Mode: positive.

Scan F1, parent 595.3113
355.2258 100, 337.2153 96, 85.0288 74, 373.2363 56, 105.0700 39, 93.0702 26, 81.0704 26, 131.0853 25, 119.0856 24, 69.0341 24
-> Composition C31H47O11+; not identified further. Energy setting: 27.5.
Peak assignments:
- m/z 337.2153 C23H29O2+
- m/z 131.0853 C10H11+
- m/z 119.0856 C9H11+
- m/z 105.0700 C8H9+
- m/z 93.0702 C7H9+
- m/z 85.0288 C4H5O2+
- m/z 81.0704 C6H9+
- m/z 69.0341 C4H5O+

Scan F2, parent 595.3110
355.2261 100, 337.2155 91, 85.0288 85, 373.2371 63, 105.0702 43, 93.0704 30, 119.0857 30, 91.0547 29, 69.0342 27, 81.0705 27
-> Tentatively CC(=O)OC1CC2(O)C3CCC4CC(OC5OC(CO)C(O)C(O)C5O)CCC4(C)C3CCC2(C)C1C1=CC(=O)OC1 or a related isomer (C31H46O11, [M+H]+). Energy setting: 27.5.
Peak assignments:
- m/z 373.2371 C23H33O4+
- m/z 355.2261 C23H31O3+
- m/z 337.2155 C23H29O2+
- m/z 119.0857 C9H11+
- m/z 105.0702 C8H9+
- m/z 93.0704 C7H9+
- m/z 91.0547 C7H7+
- m/z 85.0288 C4H5O2+
- m/z 81.0705 C6H9+
- m/z 69.0342 C4H5O+
Possible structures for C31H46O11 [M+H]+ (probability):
- CC(=O)OC1CC2(O)C3CCC4CC(OC5OC(CO)C(O)C(O)C5O)CCC4(C)C3CCC2(C)C1C1=CC(=O)OC1, p=0.15
- other, p=0.85

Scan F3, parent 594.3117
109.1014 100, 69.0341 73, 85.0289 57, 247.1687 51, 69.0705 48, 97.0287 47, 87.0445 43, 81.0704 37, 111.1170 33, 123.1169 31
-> C27H48NO13+; most likely C27H44O13 as [M+NH4]+. No structure assigned. Energy setting: 27.5.
Peak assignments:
- m/z 247.1687 C16H23O2+
- m/z 123.1169 C9H15+
- m/z 111.1170 C8H15+
- m/z 109.1014 C8H13+
- m/z 97.0287 C5H5O2+
- m/z 87.0445 C4H7O2+
- m/z 85.0289 C4H5O2+
- m/z 81.0704 C6H9+
- m/z 69.0705 C5H9+
- m/z 69.0341 C4H5O+

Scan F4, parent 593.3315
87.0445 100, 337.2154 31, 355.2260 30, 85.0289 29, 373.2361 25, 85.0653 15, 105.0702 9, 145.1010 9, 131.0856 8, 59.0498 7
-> Tentatively COC1C(O)C(C)OC(OC2CCC3(C)C(CCC4C3CCC3(C)C(C5=CC(=O)OC5)C(OC(C)=O)CC43O)C2)C1O or a related isomer (C32H48O10, [M+H]+). Likely class: Steroids and steroid derivatives. Energy setting: 27.5.
Peak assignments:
- m/z 355.2260 C23H31O3+
- m/z 337.2154 C23H29O2+
- m/z 145.1010 C11H13+
- m/z 131.0856 C10H11+
- m/z 105.0702 C8H9+
- m/z 87.0445 C4H7O2+
- m/z 85.0653 C5H9O+
- m/z 85.0289 C4H5O2+
- m/z 59.0498 C3H7O+
Possible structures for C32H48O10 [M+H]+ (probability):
- COC1C(O)C(C)OC(OC2CCC3(C)C(CCC4C3CCC3(C)C(C5=CC(=O)OC5)C(OC(C)=O)CC43O)C2)C1O, p=0.38
- COC1C(O)C(C)OC(OC2CC3CCC4C(CCC5(C)C(C6=CC(=O)OC6)CCC45O)C3(C)C(OC(C)=O)C2)C1O, p=0.23
- other, p=0.39

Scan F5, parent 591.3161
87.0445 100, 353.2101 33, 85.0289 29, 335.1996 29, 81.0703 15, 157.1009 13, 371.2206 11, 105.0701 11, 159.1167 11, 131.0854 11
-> C32H47O10+; most likely C32H46O10 as [M+H]+. No structure assigned. Energy setting: 27.5.
Peak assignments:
- m/z 159.1167 C12H15+
- m/z 157.1009 C12H13+
- m/z 131.0854 C10H11+
- m/z 105.0701 C8H9+
- m/z 87.0445 C4H7O2+
- m/z 85.0289 C4H5O2+
- m/z 81.0703 C6H9+

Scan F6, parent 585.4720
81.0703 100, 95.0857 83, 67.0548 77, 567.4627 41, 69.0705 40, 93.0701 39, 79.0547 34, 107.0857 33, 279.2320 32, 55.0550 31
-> Best ion formula, uncertain: C34H65O7+. Energy setting: 27.5.
Peak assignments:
- m/z 567.4627 C34H63O6+ (H2O lost)
- m/z 279.2320 C18H31O2+
- m/z 107.0857 C8H11+
- m/z 95.0857 C7H11+
- m/z 93.0701 C7H9+
- m/z 81.0703 C6H9+
- m/z 79.0547 C6H7+
- m/z 69.0705 C5H9+
- m/z 67.0548 C5H7+
- m/z 55.0550 C4H7+

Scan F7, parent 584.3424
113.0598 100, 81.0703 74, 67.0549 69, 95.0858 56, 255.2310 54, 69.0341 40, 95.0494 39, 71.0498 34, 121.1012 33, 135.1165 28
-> Best ion formula, uncertain: C30H50NO10+. Energy setting: 27.5.
Peak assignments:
- m/z 135.1165 C10H15+
- m/z 121.1012 C9H13+
- m/z 113.0598 C6H9O2+
- m/z 95.0858 C7H11+
- m/z 95.0494 C6H7O+
- m/z 81.0703 C6H9+
- m/z 71.0498 C4H7O+
- m/z 69.0341 C4H5O+
- m/z 67.0549 C5H7+

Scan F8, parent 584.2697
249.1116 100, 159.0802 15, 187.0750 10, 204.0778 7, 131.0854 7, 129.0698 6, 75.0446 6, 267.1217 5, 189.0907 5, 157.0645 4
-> Tentatively COc1cc(C2c3c(cc(OC)c(O)c3OC)CC(CO)C2COC2OC(C)C(O)C(O)C2O)cc(OC)c1O or a related isomer (C28H38O12, [M+NH4]+). Likely class: Lignan glycosides. Energy setting: 27.5.
Peak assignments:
- m/z 249.1116 C14H17O4+
- m/z 189.0907 C12H13O2+
- m/z 187.0750 C12H11O2+
- m/z 159.0802 C11H11O+
- m/z 157.0645 C11H9O+
- m/z 131.0854 C10H11+
- m/z 129.0698 C10H9+
- m/z 75.0446 C3H7O2+
Possible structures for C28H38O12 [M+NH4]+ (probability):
- COc1cc(C2c3c(cc(OC)c(O)c3OC)CC(CO)C2COC2OC(C)C(O)C(O)C2O)cc(OC)c1O, p=0.14
- COc1cc(C2c3c(cc(OC)c(O)c3OC)CC(COC3OC(C)C(O)C(O)C3O)C2CO)cc(OC)c1O, p=0.10
- other, p=0.76

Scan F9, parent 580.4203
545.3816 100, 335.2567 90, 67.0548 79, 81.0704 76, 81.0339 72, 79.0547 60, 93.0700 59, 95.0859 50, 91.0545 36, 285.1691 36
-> C33H58NO7+; most likely C33H54O7 as [M+NH4]+. No structure assigned. Energy setting: 27.5.
Peak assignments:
- m/z 285.1691 C15H25O5+
- m/z 95.0859 C7H11+
- m/z 93.0700 C7H9+
- m/z 91.0545 C7H7+
- m/z 81.0704 C6H9+
- m/z 81.0339 C5H5O+
- m/z 79.0547 C6H7+
- m/z 67.0548 C5H7+

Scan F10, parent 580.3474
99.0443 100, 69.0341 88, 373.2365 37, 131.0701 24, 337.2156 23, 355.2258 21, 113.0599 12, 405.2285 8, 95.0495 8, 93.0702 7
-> Tentatively oleandrigenin monodigitoxoside, CC(=O)OC1CC2(O)C3CCC4CC(OC5CC(O)C(O)C(C)O5)CCC4(C)C3CCC2(C)C1C1=CC(=O)OC1 or a related isomer (C31H46O9, [M+NH4]+). Energy setting: 27.5.
Peak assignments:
- m/z 405.2285 C23H33O6+ (C8H17NO3 lost)
- m/z 373.2365 C23H33O4+
- m/z 131.0701 C6H11O3+
- m/z 113.0599 C6H9O2+
- m/z 99.0443 C5H7O2+
- m/z 95.0495 C6H7O+
- m/z 93.0702 C7H9+
- m/z 69.0341 C4H5O+
Possible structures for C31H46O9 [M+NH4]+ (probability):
- COC1CC(OC2CCC3(C)C(CCC4C3CCC3(C)C(C5=CC(=O)OC5)C(OC(C)=O)CC43O)C2)OCC1O, p=0.28
- oleandrigenin monodigitoxoside, CC(=O)OC1CC2(O)C3CCC4CC(OC5CC(O)C(O)C(C)O5)CCC4(C)C3CCC2(C)C1C1=CC(=O)OC1, p=0.27
- other, p=0.45

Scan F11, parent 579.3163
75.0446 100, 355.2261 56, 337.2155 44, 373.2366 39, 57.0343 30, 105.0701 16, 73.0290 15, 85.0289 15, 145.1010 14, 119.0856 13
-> Tentatively CC(=O)OC1CC2C(CCC3CC(OC4OC(C)C(O)C(O)C4O)CCC32C)C2(O)CCC(C3=CC(=O)OC3)C12C or a related isomer (C31H46O10, [M+H]+). Energy setting: 27.5.
Peak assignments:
- m/z 373.2366 C23H33O4+
- m/z 355.2261 C23H31O3+
- m/z 337.2155 C23H29O2+
- m/z 145.1010 C11H13+
- m/z 119.0856 C9H11+
- m/z 105.0701 C8H9+
- m/z 85.0289 C4H5O2+
- m/z 75.0446 C3H7O2+
- m/z 73.0290 C3H5O2+
- m/z 57.0343 C3H5O+
Possible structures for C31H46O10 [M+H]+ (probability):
- CC(=O)OC1CC2C(CCC3CC(OC4OC(C)C(O)C(O)C4O)CCC32C)C2(O)CCC(C3=CC(=O)OC3)C12C, p=0.21
- CC(=O)OC1CC2(O)C3CCC4CC(OC5OC(C)C(O)C(O)C5O)CCC4(C)C3CCC2(C)C1C1=CC(=O)OC1, p=0.08
- Verodoxin, COC1C(O)C(C)OC(OC2CCC3(C)C(CCC4C3CCC3(C)C(C5=CC(=O)OC5)C(OC=O)CC43O)C2)C1O, p=0.05
- CC(=O)OCC12CCC(OC3OC(C)C(O)C(O)C3O)CC1CCC1C2CCC2(C)C(C3=CC(=O)OC3)CCC12O, p=0.03
- other, p=0.63

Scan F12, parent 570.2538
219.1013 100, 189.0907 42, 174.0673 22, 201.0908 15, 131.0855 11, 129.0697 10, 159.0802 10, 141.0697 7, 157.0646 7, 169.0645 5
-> Tentatively COc1cc2c(cc1O)C(c1cc(OC)c(O)c(OC)c1)C(CO)C(COC1OC(CO)C(O)C(O)C1O)C2 or a related isomer (C27H36O12, [M+NH4]+). Energy setting: 27.5.
Peak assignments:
- m/z 219.1013 C13H15O3+
- m/z 201.0908 C13H13O2+
- m/z 189.0907 C12H13O2+
- m/z 174.0673 C11H10O2+•
- m/z 169.0645 C12H9O+
- m/z 159.0802 C11H11O+
- m/z 157.0646 C11H9O+
- m/z 141.0697 C11H9+
- m/z 131.0855 C10H11+
- m/z 129.0697 C10H9+
Possible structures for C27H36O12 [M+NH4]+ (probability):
- 5'-Methoxyisolariciresinol 3alpha-O-beta-glucopyranoside, COc1cc2c(cc1O)C(c1cc(OC)c(O)c(OC)c1)C(COC1OC(CO)C(O)C(O)C1O)C(CO)C2, p=0.07
- COc1cc2c(cc1O)C(c1cc(OC)c(O)c(OC)c1)C(CO)C(COC1OC(CO)C(O)C(O)C1O)C2, p=0.06
- other, p=0.87

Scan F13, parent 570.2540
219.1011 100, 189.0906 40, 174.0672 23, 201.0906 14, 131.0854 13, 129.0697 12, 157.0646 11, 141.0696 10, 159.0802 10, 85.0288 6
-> Tentatively COc1cc2c(cc1O)C(c1cc(OC)c(O)c(OC)c1)C(CO)C(COC1OC(CO)C(O)C(O)C1O)C2 or a related isomer (C27H36O12, [M+NH4]+). Energy setting: 27.5.
Peak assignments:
- m/z 219.1011 C13H15O3+
- m/z 201.0906 C13H13O2+
- m/z 189.0906 C12H13O2+
- m/z 174.0672 C11H10O2+•
- m/z 159.0802 C11H11O+
- m/z 157.0646 C11H9O+
- m/z 141.0696 C11H9+
- m/z 131.0854 C10H11+
- m/z 129.0697 C10H9+
- m/z 85.0288 C4H5O2+
Possible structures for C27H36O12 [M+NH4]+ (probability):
- 5'-Methoxyisolariciresinol 3alpha-O-beta-glucopyranoside, COc1cc2c(cc1O)C(c1cc(OC)c(O)c(OC)c1)C(COC1OC(CO)C(O)C(O)C1O)C(CO)C2, p=0.07
- COc1cc2c(cc1O)C(c1cc(OC)c(O)c(OC)c1)C(CO)C(COC1OC(CO)C(O)C(O)C1O)C2, p=0.06
- other, p=0.87

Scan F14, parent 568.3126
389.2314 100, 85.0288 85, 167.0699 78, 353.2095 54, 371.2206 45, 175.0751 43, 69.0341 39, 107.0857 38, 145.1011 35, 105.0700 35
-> Fragments with one fitting formula: 145.1011 C11H13+, 107.0857 C8H11+, 105.0700 C8H9+, 85.0288 C4H5O2+. No formula scored well. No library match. Energy setting: 27.5.

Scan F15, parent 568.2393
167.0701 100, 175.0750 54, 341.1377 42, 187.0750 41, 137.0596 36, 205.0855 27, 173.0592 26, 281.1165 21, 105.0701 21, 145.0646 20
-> Tentatively Isoeucommin A, COc1cc(C2OCC3C(c4cc(OC)c(O)c(OC)c4)OCC23)ccc1OC1OC(CO)C(O)C(O)C1O or a related isomer (C27H34O12, [M+NH4]+). Energy setting: 27.5.
Peak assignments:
- m/z 341.1377 C20H21O5+
- m/z 281.1165 C18H17O3+
- m/z 205.0855 C12H13O3+
- m/z 187.0750 C12H11O2+
- m/z 175.0750 C11H11O2+
- m/z 173.0592 C11H9O2+
- m/z 167.0701 C9H11O3+
- m/z 145.0646 C10H9O+
- m/z 137.0596 C8H9O2+
- m/z 105.0701 C8H9+
Possible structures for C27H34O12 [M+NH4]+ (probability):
- Eucommin A, COc1cc(C2OCC3C(c4cc(OC)c(OC5OC(CO)C(O)C(O)C5O)c(OC)c4)OCC23)ccc1O, p=0.16
- Isoeucommin A, COc1cc(C2OCC3C(c4cc(OC)c(O)c(OC)c4)OCC23)ccc1OC1OC(CO)C(O)C(O)C1O, p=0.08
- other, p=0.76

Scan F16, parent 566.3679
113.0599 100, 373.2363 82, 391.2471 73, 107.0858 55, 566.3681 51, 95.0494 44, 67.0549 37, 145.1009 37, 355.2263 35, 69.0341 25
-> Best ion formula, uncertain: C31H52NO8+. Energy setting: 27.5.
Peak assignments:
- m/z 566.3681 C31H52NO8+ (precursor)
- m/z 391.2471 C23H35O5+ (C8H17NO3 lost)
- m/z 373.2363 C23H33O4+ (C8H19NO4 lost)
- m/z 145.1009 C11H13+
- m/z 113.0599 C6H9O2+
- m/z 107.0858 C8H11+
- m/z 95.0494 C6H7O+
- m/z 69.0341 C4H5O+
- m/z 67.0549 C5H7+

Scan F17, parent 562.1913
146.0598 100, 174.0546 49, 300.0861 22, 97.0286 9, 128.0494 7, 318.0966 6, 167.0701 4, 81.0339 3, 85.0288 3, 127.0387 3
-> C27H32NO12+; most likely C27H31NO12 as [M+H]+. No structure assigned. Energy setting: 27.5.
Peak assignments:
- m/z 318.0966 C16H16NO6+
- m/z 300.0861 C16H14NO5+
- m/z 174.0546 C10H8NO2+
- m/z 167.0701 C9H11O3+
- m/z 146.0598 C9H8NO+
- m/z 128.0494 C9H6N+
- m/z 97.0286 C5H5O2+

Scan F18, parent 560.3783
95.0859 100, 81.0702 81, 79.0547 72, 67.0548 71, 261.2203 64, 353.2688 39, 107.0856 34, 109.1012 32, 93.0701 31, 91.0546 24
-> Fragments with one fitting formula: 109.1012 C8H13+, 107.0856 C8H11+, 95.0859 C7H11+, 93.0701 C7H9+, 91.0546 C7H7+, 81.0702 C6H9+, 79.0547 C6H7+. Commonly read as 91.0546 (benzyl or tropylium), though other structures fit. Tentative formulas, best first: C29H54NO9+ 0.37. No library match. Energy setting: 27.5.

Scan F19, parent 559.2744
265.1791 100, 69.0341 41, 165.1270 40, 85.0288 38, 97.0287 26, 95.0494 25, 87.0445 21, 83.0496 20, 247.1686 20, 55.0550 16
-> C27H43O12+; most likely C27H42O12 as [M+H]+. No structure assigned. Energy setting: 27.5.
Peak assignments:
- m/z 265.1791 C16H25O3+
- m/z 247.1686 C16H23O2+
- m/z 165.1270 C11H17O+
- m/z 97.0287 C5H5O2+
- m/z 95.0494 C6H7O+
- m/z 87.0445 C4H7O2+
- m/z 85.0288 C4H5O2+
- m/z 83.0496 C5H7O+
- m/z 69.0341 C4H5O+
- m/z 55.0550 C4H7+

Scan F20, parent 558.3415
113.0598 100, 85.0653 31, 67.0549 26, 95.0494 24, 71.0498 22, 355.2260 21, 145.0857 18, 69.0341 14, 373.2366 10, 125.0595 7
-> Best ion formula, uncertain: C32H48NO7+. Energy setting: 27.5.
Peak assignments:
- m/z 373.2366 C23H33O4+ (C9H15NO3 lost)
- m/z 355.2260 C23H31O3+
- m/z 145.0857 C7H13O3+
- m/z 125.0595 C7H9O2+
- m/z 113.0598 C6H9O2+
- m/z 95.0494 C6H7O+
- m/z 85.0653 C5H9O+
- m/z 71.0498 C4H7O+
- m/z 69.0341 C4H5O+
- m/z 67.0549 C5H7+

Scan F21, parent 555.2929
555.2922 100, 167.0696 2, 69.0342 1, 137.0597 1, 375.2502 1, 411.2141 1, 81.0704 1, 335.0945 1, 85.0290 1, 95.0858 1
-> Best ion formula, uncertain: C30H44NaO8+. Energy setting: 27.5.
Peak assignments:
- m/z 555.2922 C30H44NaO8+ (precursor)
- m/z 411.2141 C23H32NaO5+ (C7H12O3 lost)
- m/z 375.2502 C21H36NaO4+ (C9H8O4 lost)
- m/z 167.0696 C9H11O3+
- m/z 137.0597 C8H9O2+
- m/z 95.0858 C7H11+
- m/z 85.0290 C4H5O2+
- m/z 81.0704 C6H9+
- m/z 69.0342 C4H5O+

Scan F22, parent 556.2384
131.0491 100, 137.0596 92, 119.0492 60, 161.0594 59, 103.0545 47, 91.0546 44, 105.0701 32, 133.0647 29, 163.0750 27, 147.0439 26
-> Tentatively COc1cc(C(OC2OC(CO)C(O)C(O)C2O)C(CO)Oc2ccc(C=CCO)cc2OC)ccc1O or a related isomer (C26H34O12, [M+NH4]+). Energy setting: 27.5.
Peak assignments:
- m/z 163.0750 C10H11O2+
- m/z 161.0594 C10H9O2+
- m/z 147.0439 C9H7O2+
- m/z 137.0596 C8H9O2+
- m/z 133.0647 C9H9O+
- m/z 131.0491 C9H7O+
- m/z 119.0492 C8H7O+
- m/z 105.0701 C8H9+
- m/z 103.0545 C8H7+
- m/z 91.0546 C7H7+
Possible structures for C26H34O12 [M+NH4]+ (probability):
- Citrusin A, COc1cc(C=CCO)ccc1OC(CO)C(O)c1ccc(OC2OC(CO)C(O)C(O)C2O)c(OC)c1, p=0.30
- COc1ccc(C(OC2OC(CO)C(O)C(O)C2O)C(CO)Oc2ccc(C=CCO)cc2OC)cc1O, p=0.13
- COc1cc(C(OC2OC(CO)C(O)C(O)C2O)C(CO)Oc2ccc(C=CCO)cc2OC)ccc1O, p=0.11
- COc1cc(C(O)C(CO)Oc2ccc(C=CCOC3OC(CO)C(O)C(O)C3O)cc2OC)ccc1O, p=0.07
- COc1cc(C(O)C(COC2OC(CO)C(O)C(O)C2O)Oc2ccc(C=CCO)cc2OC)ccc1O, p=0.07
- other, p=0.32

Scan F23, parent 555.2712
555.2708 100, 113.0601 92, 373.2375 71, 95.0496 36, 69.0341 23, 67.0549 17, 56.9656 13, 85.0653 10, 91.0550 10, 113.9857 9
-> Fragments with one fitting formula: 113.0601 C6H9O2+, 95.0496 C6H7O+, 85.0653 C5H9O+. No formula scored well. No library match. Energy setting: 27.5.

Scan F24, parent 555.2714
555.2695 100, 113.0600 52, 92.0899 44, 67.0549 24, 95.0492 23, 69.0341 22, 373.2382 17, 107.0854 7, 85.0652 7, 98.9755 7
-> Fragments with one fitting formula: 113.0600 C6H9O2+, 107.0854 C8H11+, 95.0492 C6H7O+, 85.0652 C5H9O+, 69.0341 C4H5O+. No formula scored well. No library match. Energy setting: 27.5.

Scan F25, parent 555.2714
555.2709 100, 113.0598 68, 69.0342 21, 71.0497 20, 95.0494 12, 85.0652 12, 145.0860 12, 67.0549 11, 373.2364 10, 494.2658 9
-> Best ion formula, uncertain: C29H44ClO8+. Energy setting: 27.5.
Peak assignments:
- m/z 555.2709 C29H44ClO8+ (precursor)
- m/z 373.2364 C23H33O4+ (C6H11ClO4 lost)
- m/z 145.0860 C7H13O3+
- m/z 113.0598 C6H9O2+
- m/z 95.0494 C6H7O+
- m/z 85.0652 C5H9O+
- m/z 71.0497 C4H7O+
- m/z 69.0342 C4H5O+
- m/z 67.0549 C5H7+
Possible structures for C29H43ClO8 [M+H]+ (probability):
- COC1CC(OC2CCC3(Cl)C4CCC5(C)C(C6=CC(=O)OC6)CCC5(O)C4CCC3(O)C2)OC(C)C1O, p=0.44
- other, p=0.56

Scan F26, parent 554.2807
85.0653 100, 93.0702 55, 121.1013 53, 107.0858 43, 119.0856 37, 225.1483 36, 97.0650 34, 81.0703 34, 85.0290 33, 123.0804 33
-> C24H44NO13+; most likely C24H40O13 as [M+NH4]+. No structure assigned. Energy setting: 27.5.
Peak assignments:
- m/z 225.1483 C13H21O3+
- m/z 123.0804 C8H11O+
- m/z 121.1013 C9H13+
- m/z 119.0856 C9H11+
- m/z 107.0858 C8H11+
- m/z 97.0650 C6H9O+
- m/z 93.0702 C7H9+
- m/z 85.0653 C5H9O+
- m/z 85.0290 C4H5O2+
- m/z 81.0703 C6H9+

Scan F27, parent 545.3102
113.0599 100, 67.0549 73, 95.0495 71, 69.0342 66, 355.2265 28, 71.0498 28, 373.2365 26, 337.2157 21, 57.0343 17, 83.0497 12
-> C31H45O8+; most likely C31H44O8 as [M+H]+. No structure assigned. Likely class: Steroids and steroid derivatives. Energy setting: 27.5.
Peak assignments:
- m/z 373.2365 C23H33O4+ (C8H12O4 lost)
- m/z 355.2265 C23H31O3+ (C8H14O5 lost)
- m/z 337.2157 C23H29O2+
- m/z 113.0599 C6H9O2+
- m/z 95.0495 C6H7O+
- m/z 83.0497 C5H7O+
- m/z 71.0498 C4H7O+
- m/z 69.0342 C4H5O+
- m/z 67.0549 C5H7+
- m/z 57.0343 C3H5O+

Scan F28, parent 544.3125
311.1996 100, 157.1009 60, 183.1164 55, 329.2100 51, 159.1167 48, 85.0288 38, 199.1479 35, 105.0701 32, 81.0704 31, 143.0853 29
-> Best ion formula, uncertain: C27H46NO10+. Energy setting: 27.5.
Peak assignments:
- m/z 199.1479 C15H19+
- m/z 183.1164 C14H15+
- m/z 159.1167 C12H15+
- m/z 157.1009 C12H13+
- m/z 143.0853 C11H11+
- m/z 105.0701 C8H9+
- m/z 85.0288 C4H5O2+
- m/z 81.0704 C6H9+

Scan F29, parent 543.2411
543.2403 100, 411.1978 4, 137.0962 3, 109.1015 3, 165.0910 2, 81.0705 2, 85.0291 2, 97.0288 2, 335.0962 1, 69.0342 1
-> Best ion formula, uncertain: C24H40NaO12+. Energy setting: 27.5.
Peak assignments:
- m/z 543.2403 C24H40NaO12+ (precursor)
- m/z 335.0962 C11H20NaO10+
- m/z 165.0910 C10H13O2+
- m/z 137.0962 C9H13O+
- m/z 109.1015 C8H13+
- m/z 97.0288 C5H5O2+
- m/z 85.0291 C4H5O2+
- m/z 81.0705 C6H9+
- m/z 69.0342 C4H5O+

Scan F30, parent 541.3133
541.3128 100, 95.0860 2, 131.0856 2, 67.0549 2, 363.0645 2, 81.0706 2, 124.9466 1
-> Best ion formula, uncertain: C30H46NaO7+. Energy setting: 27.5.
Peak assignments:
- m/z 541.3128 C30H46NaO7+ (precursor)
- m/z 131.0856 C10H11+
- m/z 95.0860 C7H11+
- m/z 81.0706 C6H9+
- m/z 67.0549 C5H7+

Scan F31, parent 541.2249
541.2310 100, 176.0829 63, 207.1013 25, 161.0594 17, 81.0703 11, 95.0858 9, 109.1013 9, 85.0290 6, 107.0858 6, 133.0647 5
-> Fragments with one fitting formula: 109.1013 C8H13+, 107.0858 C8H11+, 95.0858 C7H11+, 85.0290 C4H5O2+, 81.0703 C6H9+. No formula scored well. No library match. Energy setting: 27.5.

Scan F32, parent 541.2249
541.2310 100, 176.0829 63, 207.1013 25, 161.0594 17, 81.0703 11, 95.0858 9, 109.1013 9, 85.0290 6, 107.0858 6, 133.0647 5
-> Fragments with one fitting formula: 109.1013 C8H13+, 107.0858 C8H11+, 95.0858 C7H11+, 85.0290 C4H5O2+, 81.0703 C6H9+. No formula scored well. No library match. Energy setting: 27.5.

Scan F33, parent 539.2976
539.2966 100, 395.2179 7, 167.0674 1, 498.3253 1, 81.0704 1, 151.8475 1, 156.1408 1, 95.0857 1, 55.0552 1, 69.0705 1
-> Best ion formula, uncertain: C30H44NaO7+. Energy setting: 27.5.

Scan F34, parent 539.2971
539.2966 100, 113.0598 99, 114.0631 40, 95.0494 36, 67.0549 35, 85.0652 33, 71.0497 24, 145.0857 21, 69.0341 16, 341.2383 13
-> Best ion formula, uncertain: C30H44NaO7+. Energy setting: 27.5.
Peak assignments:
- m/z 539.2966 C30H44NaO7+ (precursor)
- m/z 145.0857 C7H13O3+
- m/z 113.0598 C6H9O2+
- m/z 95.0494 C6H7O+
- m/z 85.0652 C5H9O+
- m/z 71.0497 C4H7O+
- m/z 69.0341 C4H5O+
- m/z 67.0549 C5H7+
Possible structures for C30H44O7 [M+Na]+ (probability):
- Adynerin, COC1CC(OC2CCC3(C)C(CCC45OC46CCC(C4=CC(=O)OC4)C6(C)CCC35)C2)OC(C)C1O, p=0.38
- COC1CC(OC2CCC3(C)C(CCC4C3CCC3(C)C(C5=CC(=O)OC5)=CCC43O)C2)OC(C)C1O, p=0.07
- other, p=0.55

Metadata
Source given for the study: Crataegus pinnatifida
Mass spectrometer: Q Exactive
Project: Reference metabolome of Crataegus pinnatifida, several tissues, redundant spectra removed
